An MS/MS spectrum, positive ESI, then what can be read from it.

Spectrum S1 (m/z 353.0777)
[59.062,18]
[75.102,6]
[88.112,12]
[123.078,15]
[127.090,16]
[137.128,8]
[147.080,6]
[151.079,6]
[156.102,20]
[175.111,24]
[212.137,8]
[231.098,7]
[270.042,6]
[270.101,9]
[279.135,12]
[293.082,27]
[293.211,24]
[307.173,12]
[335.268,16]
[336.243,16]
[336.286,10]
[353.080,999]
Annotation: Fragments with one fitting formula: 88.112 C5H14N+. Elutes at 0.7 min.

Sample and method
Organism: Mus musculus
Sample metadata: strain: C57BL/6; time: 24 weeks of age; treatment: high-fat diet plus streptozotocin, diet reversed to control; material: dorsal root ganglia
Dataset: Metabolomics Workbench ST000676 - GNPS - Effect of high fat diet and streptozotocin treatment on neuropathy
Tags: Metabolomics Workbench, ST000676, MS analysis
